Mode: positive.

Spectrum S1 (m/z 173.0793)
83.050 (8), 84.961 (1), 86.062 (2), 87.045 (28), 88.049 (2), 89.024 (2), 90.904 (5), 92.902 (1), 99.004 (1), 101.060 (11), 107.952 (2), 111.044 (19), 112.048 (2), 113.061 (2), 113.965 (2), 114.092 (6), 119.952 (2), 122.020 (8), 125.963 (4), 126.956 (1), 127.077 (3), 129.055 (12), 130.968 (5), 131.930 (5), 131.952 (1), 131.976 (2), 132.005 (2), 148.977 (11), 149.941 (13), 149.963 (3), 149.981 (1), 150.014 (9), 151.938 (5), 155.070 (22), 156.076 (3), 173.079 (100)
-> The ion at 87.045 would be the monomer if this is a proton-bound dimer. By mass alone: 155.070 C8H11O3+, 129.055 C6H9O3+, 111.044 C6H7O2+, 101.060 C5H9O2+. Eluted at 9.0 min.

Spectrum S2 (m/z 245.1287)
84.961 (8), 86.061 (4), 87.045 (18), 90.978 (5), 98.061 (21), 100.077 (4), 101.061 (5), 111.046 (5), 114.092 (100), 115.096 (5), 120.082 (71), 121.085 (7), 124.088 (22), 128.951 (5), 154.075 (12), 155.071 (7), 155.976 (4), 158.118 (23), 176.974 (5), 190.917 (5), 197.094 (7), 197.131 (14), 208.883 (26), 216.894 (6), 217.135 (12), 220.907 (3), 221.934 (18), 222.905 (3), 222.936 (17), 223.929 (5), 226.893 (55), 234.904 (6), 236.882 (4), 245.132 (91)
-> Not annotated. Eluted at 8.1 min.

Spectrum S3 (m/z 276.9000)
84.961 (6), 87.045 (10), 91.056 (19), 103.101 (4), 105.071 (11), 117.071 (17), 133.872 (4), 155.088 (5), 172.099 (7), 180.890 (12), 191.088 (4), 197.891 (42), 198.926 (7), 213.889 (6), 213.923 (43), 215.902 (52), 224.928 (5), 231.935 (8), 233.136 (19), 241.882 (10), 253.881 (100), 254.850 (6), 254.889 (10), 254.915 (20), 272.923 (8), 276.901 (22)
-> Reads as inorganic or metal-containing ion. Estimated probability 0.80. Eluted at 8.4 min.

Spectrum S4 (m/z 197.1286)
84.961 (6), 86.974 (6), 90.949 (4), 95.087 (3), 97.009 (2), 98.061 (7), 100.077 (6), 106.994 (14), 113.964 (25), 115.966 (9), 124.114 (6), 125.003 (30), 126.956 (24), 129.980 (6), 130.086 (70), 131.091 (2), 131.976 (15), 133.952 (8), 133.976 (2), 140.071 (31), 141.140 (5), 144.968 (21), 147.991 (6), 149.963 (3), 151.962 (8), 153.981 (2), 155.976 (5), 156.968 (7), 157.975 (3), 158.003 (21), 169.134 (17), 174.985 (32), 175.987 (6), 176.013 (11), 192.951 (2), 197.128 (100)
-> Mass differences fit CO to 169.134. By mass alone: 169.134 C9H17N2O+, 140.071 C7H10NO2+, 130.086 C6H12NO2+. Eluted at 8.1 min.

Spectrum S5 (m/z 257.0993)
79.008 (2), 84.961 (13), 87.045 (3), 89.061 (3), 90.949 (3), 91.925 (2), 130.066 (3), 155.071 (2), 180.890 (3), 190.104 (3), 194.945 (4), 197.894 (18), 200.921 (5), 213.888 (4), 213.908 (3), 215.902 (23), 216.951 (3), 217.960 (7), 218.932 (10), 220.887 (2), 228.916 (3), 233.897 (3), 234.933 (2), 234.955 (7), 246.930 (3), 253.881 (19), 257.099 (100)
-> Reads as inorganic or metal-containing ion. Estimated probability 0.80. Eluted at 8.2 min.

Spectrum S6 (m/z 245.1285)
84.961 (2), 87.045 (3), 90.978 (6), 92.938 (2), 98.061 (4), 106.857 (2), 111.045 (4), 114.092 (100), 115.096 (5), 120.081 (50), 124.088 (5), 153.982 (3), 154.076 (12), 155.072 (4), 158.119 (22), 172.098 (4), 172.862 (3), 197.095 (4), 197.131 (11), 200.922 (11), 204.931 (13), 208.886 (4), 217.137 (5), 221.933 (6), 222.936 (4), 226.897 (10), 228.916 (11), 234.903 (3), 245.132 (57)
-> Tentative formulas, best first: C14H17N2O2+ 0.40. By mass alone: 120.081 C8H10N+. Often a marker: 120.081 (phenylalanine immonium); isomers are possible. Eluted at 8.5 min.

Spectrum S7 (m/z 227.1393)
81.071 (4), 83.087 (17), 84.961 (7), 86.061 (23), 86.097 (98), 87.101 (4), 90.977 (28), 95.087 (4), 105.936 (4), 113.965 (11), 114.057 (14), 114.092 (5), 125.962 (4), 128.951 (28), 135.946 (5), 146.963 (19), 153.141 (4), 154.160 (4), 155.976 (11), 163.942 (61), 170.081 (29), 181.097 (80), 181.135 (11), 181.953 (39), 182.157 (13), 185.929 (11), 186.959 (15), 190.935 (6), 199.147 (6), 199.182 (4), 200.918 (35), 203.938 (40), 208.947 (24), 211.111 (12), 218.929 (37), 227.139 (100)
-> Best ion formula, uncertain: C11H19N2O3+. The call may need more than this one scan. Eluted at 8.2 min.

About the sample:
Organism: Rothia sp.
Mass spectrometer: Q-Exactive
Preparation in this study: Methanol extracts of Rothia isolates analysed by non-targeted LC-MS/MS on a Q-Exactive.
Extract: methanol
Strain: isolate 32
Dataset: Rothia Isolates
